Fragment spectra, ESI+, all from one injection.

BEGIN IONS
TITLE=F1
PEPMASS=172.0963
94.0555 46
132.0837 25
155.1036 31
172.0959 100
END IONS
Tentative composition C8H14NO3+. A better scan would help confirm this. Retention time: 9.5 min.

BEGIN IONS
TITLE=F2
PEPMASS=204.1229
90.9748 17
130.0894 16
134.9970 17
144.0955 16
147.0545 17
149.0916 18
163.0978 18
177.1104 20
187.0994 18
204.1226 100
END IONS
Tentative composition C9H18NO4+. A better scan would help confirm this. Retention time: 9.8 min.

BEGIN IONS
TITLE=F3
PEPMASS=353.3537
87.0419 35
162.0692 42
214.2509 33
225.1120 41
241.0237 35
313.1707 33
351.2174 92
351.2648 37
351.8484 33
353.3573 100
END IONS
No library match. No formula scored well. Retention time: 9.6 min.

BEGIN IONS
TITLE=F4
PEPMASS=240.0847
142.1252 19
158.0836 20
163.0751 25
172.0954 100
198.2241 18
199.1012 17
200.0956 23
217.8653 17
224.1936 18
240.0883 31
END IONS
Tentative composition C9H15NNaO5+. This ion alone may not settle the call. Retention time: 9.4 min.

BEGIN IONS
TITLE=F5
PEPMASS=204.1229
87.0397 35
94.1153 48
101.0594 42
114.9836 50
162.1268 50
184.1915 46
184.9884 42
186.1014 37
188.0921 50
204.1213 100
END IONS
Tentative composition C9H18NO4+. A better scan would help confirm this. Retention time: 9.4 min.

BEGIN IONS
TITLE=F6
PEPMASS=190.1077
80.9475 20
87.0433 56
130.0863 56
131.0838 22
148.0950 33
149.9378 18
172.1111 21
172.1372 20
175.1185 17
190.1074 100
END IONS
Tentative composition C8H16NO4+. Retention time: 9.7 min.

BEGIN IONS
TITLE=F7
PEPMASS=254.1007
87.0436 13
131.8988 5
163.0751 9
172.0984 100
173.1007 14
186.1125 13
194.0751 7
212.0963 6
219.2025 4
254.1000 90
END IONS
[M+Na]+ of C10H17NO5; best candidate, uncertain: 2-[acetyl(2-acetyloxyethyl)amino]ethyl acetate, CC(=O)OCCN(CCOC(C)=O)C(C)=O. Likely class: Carboxylic acids and derivatives. A better scan would help confirm this. Retention time: 9.4 min.
Annotated peaks: 254.1000: precursor; 186.1125: C9H16NO3+; 172.0984: C8H14NO3+; 163.0751: C10H11O2+; 87.0436: C4H7O2+
Chance of each structure for C10H17NO5 [M+Na]+: 0.54 2-[acetyl(2-acetyloxyethyl)amino]ethyl acetate, CC(=O)OCCN(CCOC(C)=O)C(C)=O; 0.46 something else

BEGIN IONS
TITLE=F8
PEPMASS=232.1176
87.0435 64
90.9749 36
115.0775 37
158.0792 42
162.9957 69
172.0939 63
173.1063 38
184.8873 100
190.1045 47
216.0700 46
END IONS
Tentative composition C10H18NO5+. This ion alone may not settle the call. Some main peaks are unassigned, so the spectrum may be mixed. Retention time: 9.7 min.

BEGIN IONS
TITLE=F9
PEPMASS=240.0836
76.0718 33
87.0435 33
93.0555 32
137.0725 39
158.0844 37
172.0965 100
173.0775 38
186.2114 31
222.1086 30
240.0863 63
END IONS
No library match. No formula scored well. Low-mass fragments fit 87.0435 C4H7O2+. Retention time: 9.4 min.

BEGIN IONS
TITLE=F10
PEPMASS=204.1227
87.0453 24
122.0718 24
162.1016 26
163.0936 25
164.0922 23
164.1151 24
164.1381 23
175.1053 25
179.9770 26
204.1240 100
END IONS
Tentative composition C9H18NO4+. A better scan would help confirm this. Some main peaks are unassigned, so the spectrum may be mixed. Retention time: 9.8 min.

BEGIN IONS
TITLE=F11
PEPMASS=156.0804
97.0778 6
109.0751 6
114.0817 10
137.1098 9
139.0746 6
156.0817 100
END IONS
Tentative composition C11H10N+. A better scan would help confirm this. Retention time: 9.7 min.

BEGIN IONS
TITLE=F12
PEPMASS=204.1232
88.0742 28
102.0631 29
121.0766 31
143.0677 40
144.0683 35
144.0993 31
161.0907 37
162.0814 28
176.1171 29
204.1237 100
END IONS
Tentative composition C9H18NO4+. A better scan would help confirm this. Some main peaks are unassigned, so the spectrum may be mixed. Retention time: 9.7 min.

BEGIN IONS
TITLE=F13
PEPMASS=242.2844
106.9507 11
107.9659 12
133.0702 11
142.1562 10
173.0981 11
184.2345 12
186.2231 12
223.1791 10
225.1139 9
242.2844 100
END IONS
Tentative composition C16H36N+. Retention time: 9.9 min.

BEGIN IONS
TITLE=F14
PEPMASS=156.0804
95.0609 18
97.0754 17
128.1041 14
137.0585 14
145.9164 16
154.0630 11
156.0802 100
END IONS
Tentative composition C11H10N+. A better scan would help confirm this. Retention time: 9.7 min.

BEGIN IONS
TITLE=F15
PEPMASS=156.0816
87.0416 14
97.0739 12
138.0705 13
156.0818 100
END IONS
Tentative composition C11H10N+. A better scan would help confirm this. Retention time: 9.8 min.

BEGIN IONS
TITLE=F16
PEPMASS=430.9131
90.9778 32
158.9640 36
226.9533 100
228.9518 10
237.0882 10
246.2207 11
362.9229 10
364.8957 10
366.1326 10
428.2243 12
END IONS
Reads as inorganic or metal-containing ion. A better scan would help confirm this. Retention time: 9.9 min.

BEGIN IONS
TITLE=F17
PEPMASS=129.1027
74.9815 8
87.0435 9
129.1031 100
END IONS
Composition C6H13N2O+; not identified further. A better scan would help confirm this. Retention time: 9.6 min.

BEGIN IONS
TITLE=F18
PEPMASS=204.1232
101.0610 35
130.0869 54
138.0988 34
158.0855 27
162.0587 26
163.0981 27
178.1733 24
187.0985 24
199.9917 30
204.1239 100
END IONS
Tentative composition C9H18NO4+. Retention time: 9.7 min.

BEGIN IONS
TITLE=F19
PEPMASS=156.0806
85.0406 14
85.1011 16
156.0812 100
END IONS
Tentative composition C11H10N+. A better scan would help confirm this. Retention time: 9.8 min.

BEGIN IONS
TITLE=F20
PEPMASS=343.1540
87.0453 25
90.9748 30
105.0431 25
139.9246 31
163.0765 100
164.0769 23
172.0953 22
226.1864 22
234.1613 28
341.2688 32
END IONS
Tentative composition C20H23O5+. A better scan would help confirm this. Some main peaks are unassigned, so the spectrum may be mixed. Retention time: 9.5 min.

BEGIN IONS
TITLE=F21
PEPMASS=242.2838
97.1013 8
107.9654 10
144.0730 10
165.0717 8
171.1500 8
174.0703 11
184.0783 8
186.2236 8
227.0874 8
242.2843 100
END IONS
Tentative composition C16H36N+. A better scan would help confirm this. Retention time: 9.7 min.

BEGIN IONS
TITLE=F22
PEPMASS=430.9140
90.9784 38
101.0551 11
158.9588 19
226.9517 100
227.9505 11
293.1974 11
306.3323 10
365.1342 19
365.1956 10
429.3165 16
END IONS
Reads as inorganic or metal-containing ion. A better scan would help confirm this. Retention time: 9.9 min.

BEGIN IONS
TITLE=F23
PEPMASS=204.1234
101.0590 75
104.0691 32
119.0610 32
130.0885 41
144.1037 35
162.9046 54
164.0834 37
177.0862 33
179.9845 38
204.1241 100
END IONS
Tentative composition C9H18NO4+. Some main peaks are unassigned, so the spectrum may be mixed. Retention time: 9.9 min.

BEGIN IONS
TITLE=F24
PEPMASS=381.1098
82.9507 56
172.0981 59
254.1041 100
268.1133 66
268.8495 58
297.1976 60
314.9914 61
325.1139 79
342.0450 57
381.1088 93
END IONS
Tentative composition C20H22KO5+. This ion alone may not settle the call. Some main peaks are unassigned, so the spectrum may be mixed. Retention time: 9.6 min.

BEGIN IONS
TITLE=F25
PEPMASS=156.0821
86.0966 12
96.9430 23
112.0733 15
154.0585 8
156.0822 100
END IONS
Tentative composition C11H10N+. A better scan would help confirm this. Retention time: 9.5 min.

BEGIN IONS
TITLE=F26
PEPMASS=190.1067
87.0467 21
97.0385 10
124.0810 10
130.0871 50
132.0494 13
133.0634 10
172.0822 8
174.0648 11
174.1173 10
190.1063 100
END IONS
Composition C8H16NO4+; not identified further. A better scan would help confirm this. Retention time: 9.7 min.

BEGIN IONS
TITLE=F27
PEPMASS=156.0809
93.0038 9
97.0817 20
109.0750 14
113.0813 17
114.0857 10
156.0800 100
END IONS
Tentative composition C11H10N+. A better scan would help confirm this. Retention time: 9.6 min.

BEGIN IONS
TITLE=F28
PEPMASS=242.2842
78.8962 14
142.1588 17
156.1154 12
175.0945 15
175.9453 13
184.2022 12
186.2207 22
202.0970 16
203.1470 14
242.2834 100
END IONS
Composition C16H36N+; not identified further. Retention time: 9.8 min.

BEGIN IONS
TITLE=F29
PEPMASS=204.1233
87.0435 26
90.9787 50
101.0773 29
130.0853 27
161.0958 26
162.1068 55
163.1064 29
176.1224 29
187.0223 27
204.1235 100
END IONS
Tentative composition C9H18NO4+. A better scan would help confirm this. Some main peaks are unassigned, so the spectrum may be mixed. Retention time: 9.6 min.

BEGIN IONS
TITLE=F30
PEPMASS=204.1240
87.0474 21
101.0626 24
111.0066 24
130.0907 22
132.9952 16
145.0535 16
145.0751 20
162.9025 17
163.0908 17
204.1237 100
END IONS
Tentative composition C9H18NO4+. A better scan would help confirm this. Retention time: 9.5 min.

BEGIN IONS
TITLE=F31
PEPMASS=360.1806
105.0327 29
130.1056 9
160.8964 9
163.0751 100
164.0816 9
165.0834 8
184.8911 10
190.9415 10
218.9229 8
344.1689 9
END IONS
Tentative composition C20H26NO5+. Retention time: 9.4 min.
Annotated peaks: 163.0751: C10H11O2+; 105.0327: C7H5O+

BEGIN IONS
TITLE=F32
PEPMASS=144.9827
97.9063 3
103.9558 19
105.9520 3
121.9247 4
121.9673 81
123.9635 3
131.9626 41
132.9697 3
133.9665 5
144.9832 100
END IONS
Reads as inorganic or metal-containing ion. Retention time: 9.6 min.

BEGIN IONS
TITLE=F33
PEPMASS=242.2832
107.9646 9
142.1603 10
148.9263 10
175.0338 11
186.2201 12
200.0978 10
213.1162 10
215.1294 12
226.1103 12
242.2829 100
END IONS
Tentative composition C16H36N+. A better scan would help confirm this. Retention time: 9.9 min.

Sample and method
Species: Homo sapiens
Instrument: maXis (Bruker Daltonics maXis series)
Preparation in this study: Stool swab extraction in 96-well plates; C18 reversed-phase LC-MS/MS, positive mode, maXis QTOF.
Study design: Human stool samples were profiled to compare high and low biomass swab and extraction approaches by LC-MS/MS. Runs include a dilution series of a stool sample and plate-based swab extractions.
Material: human stool
Project: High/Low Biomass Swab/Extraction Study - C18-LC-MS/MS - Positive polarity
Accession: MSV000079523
